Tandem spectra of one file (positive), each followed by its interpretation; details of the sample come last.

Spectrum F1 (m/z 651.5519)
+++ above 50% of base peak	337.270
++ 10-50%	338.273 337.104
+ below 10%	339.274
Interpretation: C38H76NaO6+; most likely C19H38O3 as [2M+Na]+. No structure assigned. Likely class: Fatty Acyls. This ion alone may not settle the call. (p = 0.90). Eluted at 7.9 min.

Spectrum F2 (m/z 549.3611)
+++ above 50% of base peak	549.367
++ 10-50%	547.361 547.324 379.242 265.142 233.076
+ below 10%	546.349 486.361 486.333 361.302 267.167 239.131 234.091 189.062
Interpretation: Unknown. Eluted at 7.9 min.

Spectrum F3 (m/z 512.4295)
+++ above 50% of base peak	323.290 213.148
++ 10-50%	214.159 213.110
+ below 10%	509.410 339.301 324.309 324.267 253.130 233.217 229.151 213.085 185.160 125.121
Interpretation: Ion formula probably C30H58NO5+. (p = 0.54). Eluted at 8.9 min.
Annotated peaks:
  m/z 213.148 C12H21O3+
  m/z 214.159 C15H20N+

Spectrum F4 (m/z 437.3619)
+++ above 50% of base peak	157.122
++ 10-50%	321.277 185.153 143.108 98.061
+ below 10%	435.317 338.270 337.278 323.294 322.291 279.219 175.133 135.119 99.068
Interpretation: Ion formula probably C27H49O4+. (p = 0.57). Eluted at 8.0 min.
Annotated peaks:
  m/z 143.108 C8H15O2+
  m/z 157.122 C9H17O2+
  m/z 175.133 C9H19O3+
  m/z 185.153 C11H21O2+
  m/z 321.277 C21H37O2+
  m/z 323.294 C21H39O2+

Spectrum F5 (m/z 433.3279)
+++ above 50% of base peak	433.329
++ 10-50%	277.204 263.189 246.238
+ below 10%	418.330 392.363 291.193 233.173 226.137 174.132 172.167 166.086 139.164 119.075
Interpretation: Ion formula probably C27H45O4+. A better scan would help confirm this. Eluted at 8.9 min.

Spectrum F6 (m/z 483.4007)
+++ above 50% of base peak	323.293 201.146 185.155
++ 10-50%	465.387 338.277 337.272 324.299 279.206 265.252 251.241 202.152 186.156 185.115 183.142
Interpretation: Ion formula probably C29H55O5+. Eluted at 8.6 min.
Annotated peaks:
  m/z 185.155 C11H21O2+
  m/z 201.146 C11H21O3+
  m/z 265.252 C18H33O+
  m/z 323.293 C21H39O2+
  m/z 337.272 C21H37O3+

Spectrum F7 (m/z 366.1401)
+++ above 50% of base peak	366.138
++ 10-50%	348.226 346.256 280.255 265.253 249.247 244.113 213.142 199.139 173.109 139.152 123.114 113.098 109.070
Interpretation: Small ions: 113.098 C7H13O+. Eluted at 8.5 min.

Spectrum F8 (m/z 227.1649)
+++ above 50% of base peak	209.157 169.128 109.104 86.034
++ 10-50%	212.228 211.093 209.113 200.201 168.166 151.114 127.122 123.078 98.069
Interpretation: Mass differences fit H2O to 209.157. Eluted at 9.0 min.

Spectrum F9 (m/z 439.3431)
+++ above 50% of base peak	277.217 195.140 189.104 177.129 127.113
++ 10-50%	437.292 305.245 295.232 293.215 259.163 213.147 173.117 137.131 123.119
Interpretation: Small ions: 127.113 C8H15O+. Eluted at 7.7 min.

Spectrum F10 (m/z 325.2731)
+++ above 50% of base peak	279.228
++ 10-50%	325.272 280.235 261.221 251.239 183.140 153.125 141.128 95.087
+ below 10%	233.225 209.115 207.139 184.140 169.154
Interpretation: Ion formula probably C20H37O3+. A better scan would help confirm this. Eluted at 7.5 min.

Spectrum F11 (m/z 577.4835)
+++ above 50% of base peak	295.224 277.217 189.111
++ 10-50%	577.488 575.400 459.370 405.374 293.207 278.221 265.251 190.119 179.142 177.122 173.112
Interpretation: The ion is C36H65O5+. A better scan would help confirm this. (p = 0.96). Eluted at 7.7 min.
Annotated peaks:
  m/z 179.142 C12H19O+
  m/z 189.111 C9H17O4+
  m/z 265.251 C18H33O+
  m/z 277.217 C18H29O2+
  m/z 295.224 C18H31O3+
  m/z 405.374 C27H49O2+
  m/z 577.488 C36H65O5+ precursor

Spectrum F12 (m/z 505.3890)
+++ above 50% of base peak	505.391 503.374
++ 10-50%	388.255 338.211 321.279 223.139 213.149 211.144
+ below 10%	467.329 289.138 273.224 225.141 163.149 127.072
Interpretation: Ion formula probably C29H54NaO5+. This ion alone may not settle the call. Eluted at 8.6 min.

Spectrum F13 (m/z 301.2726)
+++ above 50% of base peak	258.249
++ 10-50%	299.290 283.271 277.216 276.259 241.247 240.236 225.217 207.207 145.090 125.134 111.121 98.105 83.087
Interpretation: Ion formula probably C18H37O3+. A better scan would help confirm this. Some main peaks are unassigned, so the spectrum may be mixed. Eluted at 7.6 min.

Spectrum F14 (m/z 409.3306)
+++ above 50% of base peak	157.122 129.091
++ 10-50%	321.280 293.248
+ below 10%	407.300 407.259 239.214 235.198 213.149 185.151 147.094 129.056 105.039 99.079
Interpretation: Ion formula probably C25H45O4+. (p = 0.54). Eluted at 7.6 min.
Annotated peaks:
  m/z 99.079 C6H11O+
  m/z 129.056 C6H9O3+
  m/z 129.091 C7H13O2+
  m/z 157.122 C9H17O2+
  m/z 213.149 C12H21O3+
  m/z 293.248 C19H33O2+
  m/z 321.280 C21H37O2+ (C4H8O2 lost)

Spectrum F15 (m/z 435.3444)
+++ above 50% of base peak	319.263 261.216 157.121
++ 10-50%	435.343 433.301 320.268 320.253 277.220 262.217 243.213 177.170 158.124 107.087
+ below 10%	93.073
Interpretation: Small ions: 107.087 C8H11+. Eluted at 7.8 min.

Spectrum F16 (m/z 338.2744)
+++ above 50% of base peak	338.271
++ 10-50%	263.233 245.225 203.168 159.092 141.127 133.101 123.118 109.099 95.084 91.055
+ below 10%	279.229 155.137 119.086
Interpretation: Small ions: 123.118 C9H15+, 91.055 C7H7+. Often a marker: 91.055 (benzyl or tropylium); isomers are possible. Eluted at 7.9 min.

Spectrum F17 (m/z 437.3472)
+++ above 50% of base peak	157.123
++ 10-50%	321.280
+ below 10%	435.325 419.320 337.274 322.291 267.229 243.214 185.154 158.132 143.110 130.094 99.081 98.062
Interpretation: Formula candidates: C24H45N4O3+ 0.08. Eluted at 8.1 min.

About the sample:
Sample origin: Homo sapiens
Mass spectrometer: maXis
Sample: material: skin swab; clinical group: deceased; extract: 80% methanol; treatment: decomposition of donor body outdoors; method: reverse phase C18, positive ESI, maXis II
Project: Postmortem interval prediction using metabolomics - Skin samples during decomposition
